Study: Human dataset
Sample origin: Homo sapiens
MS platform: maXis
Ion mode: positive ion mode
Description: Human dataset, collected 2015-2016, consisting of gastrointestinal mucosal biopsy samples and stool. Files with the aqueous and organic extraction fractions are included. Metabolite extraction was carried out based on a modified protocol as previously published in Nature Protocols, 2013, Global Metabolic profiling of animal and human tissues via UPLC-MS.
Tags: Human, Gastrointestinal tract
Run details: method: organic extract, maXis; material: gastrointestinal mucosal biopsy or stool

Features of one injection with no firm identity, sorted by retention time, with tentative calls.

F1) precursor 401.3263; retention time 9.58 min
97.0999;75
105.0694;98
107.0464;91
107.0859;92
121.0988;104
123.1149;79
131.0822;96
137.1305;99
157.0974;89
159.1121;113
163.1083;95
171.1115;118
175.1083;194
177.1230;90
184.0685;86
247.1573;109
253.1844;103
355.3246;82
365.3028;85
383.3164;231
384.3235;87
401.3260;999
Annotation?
Neutral losses: H2O to 383.3164, 2 H2O to 365.3028. Fragments with one fitting formula: 107.0859 C8H11+, 105.0694 C8H9+, 97.0999 C7H13+.

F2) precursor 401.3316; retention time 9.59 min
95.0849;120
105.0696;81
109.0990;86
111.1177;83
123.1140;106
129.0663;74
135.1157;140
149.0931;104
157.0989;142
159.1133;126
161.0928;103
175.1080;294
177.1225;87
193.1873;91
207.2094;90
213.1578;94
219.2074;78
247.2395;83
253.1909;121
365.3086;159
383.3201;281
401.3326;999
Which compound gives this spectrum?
Neutral losses: H2O to 383.3201, 2 H2O to 365.3086. Fragments with one fitting formula: 111.1177 C8H15+, 105.0696 C8H9+.

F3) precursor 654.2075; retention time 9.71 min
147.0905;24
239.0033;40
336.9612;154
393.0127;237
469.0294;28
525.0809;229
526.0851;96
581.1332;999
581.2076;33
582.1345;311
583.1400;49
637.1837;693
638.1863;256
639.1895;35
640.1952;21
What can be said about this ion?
Tentative formulas, best first: C30H35F3N3O8S+ 0.09.

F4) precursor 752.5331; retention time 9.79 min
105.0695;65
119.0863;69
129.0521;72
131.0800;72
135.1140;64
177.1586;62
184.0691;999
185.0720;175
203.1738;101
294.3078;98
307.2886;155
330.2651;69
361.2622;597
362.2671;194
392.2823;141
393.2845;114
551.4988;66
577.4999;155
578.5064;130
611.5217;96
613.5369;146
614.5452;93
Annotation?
Fragments with one fitting formula: 131.0800 C5H11N2O2+, 119.0863 C9H11+, 105.0695 C8H9+.

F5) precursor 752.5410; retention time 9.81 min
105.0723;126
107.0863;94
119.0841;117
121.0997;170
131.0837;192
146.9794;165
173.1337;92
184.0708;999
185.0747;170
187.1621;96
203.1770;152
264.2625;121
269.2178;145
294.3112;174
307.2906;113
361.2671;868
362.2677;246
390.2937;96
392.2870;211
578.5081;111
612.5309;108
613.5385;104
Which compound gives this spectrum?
Fragments with one fitting formula: 107.0863 C8H11+.

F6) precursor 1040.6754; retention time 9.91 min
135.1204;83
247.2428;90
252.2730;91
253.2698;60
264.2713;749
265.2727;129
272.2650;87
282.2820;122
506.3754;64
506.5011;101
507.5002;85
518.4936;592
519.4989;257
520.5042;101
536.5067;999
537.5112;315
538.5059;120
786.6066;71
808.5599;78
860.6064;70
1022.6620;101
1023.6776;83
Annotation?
Ion formula probably C52H98NO19+. Much of the strong signal is not assigned to this ion.

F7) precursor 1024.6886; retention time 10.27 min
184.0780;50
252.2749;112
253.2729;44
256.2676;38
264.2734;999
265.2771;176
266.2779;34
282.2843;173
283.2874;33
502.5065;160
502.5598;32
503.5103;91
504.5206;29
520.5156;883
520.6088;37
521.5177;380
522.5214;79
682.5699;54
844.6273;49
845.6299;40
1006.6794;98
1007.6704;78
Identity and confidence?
Ion formula C52H98NO18+; adduct and structure open. A better scan would help confirm this. Much of the strong signal is not assigned to this ion.

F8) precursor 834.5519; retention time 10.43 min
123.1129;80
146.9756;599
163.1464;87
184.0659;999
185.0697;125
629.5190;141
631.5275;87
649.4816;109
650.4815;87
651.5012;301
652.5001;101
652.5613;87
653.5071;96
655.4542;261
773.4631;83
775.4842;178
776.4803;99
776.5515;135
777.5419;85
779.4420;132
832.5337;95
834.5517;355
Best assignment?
Tentatively the lipid PI O-34:4 (C43H77O12P, [M+NH4]+).

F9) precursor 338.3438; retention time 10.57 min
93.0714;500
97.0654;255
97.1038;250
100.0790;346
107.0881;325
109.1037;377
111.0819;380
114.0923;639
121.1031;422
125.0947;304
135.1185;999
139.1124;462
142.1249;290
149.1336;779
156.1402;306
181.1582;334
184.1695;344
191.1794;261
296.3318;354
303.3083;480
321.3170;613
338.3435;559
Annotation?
Ion formula C22H44NO+; adduct and structure open. A better scan would help confirm this. Much of the strong signal is not assigned to this ion.

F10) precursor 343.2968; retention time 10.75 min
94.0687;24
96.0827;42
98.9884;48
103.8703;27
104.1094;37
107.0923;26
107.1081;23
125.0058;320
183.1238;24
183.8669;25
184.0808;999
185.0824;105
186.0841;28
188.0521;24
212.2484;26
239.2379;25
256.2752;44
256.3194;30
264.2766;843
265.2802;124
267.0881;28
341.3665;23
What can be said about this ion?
Ion formula probably C22H40NaO+. This ion alone may not settle the call. Much of the strong signal is not assigned to this ion.

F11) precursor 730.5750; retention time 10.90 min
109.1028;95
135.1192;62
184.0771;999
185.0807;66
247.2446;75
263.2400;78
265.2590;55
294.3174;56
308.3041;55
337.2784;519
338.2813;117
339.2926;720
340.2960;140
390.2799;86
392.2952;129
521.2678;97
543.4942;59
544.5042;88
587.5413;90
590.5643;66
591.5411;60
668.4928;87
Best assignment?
Ion formula C41H81NO7P+; adduct and structure open. Likely class: Glycerophospholipids.
Peak formulas, by exact mass: m/z 591.5411 C35H76O4P+; m/z 590.5643 C35H77NO3P+; m/z 587.5413 C39H71O3+; m/z 392.2952 C27H38NO+; m/z 390.2799 C27H36NO+

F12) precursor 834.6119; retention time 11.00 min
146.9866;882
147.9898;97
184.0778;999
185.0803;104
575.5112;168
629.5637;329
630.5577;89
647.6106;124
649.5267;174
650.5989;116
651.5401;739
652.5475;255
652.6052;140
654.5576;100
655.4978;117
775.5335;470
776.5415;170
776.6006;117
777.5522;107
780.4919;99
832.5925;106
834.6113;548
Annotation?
Neutral losses: C3H9N to 775.5335.

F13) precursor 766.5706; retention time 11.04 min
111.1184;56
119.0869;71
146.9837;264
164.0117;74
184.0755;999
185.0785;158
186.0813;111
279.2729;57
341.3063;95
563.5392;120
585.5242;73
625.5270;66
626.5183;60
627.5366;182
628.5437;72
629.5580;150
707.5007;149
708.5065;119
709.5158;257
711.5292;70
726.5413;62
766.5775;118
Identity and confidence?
Ion formula probably C44H81NO7P+.
Peak formulas, by exact mass: m/z 766.5775 C44H81NO7P+ (precursor); m/z 726.5413 C41H77NO7P+; m/z 711.5292 C41H76O7P+; m/z 709.5158 C41H74O7P+; m/z 707.5007 C41H72O7P+; m/z 629.5580 C38H78O4P+; m/z 627.5366 C41H71O4+; m/z 625.5270 C38H74O4P+; m/z 585.5242 C39H69O3+; m/z 563.5392 C37H71O3+; m/z 184.0755 C12H10NO+; m/z 146.9837 C4H4O4P+

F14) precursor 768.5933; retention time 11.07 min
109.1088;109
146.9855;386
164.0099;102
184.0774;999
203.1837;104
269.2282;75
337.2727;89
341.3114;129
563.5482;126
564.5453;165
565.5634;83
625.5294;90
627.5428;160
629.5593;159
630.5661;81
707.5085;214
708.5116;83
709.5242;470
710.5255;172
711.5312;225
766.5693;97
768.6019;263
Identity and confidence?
Ion formula probably C44H83NO7P+.

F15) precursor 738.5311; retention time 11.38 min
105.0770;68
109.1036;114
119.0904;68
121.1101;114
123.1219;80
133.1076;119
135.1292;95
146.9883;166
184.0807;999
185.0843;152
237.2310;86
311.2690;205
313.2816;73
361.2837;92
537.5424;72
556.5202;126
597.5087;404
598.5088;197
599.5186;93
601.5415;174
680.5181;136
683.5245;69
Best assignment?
Tentatively the lipid HexCer 34:1;O2 (C40H77NO8, [M+K]+). This ion alone may not settle the call.
Peak formulas, by exact mass: m/z 683.5245 C38H76KO7+; m/z 680.5181 C38H75KNO6+; m/z 597.5087 C36H69O6+; m/z 556.5202 C36H71KN+; m/z 537.5424 C39H69+; m/z 361.2837 C22H42KO+; m/z 184.0807 C5H14NO6+
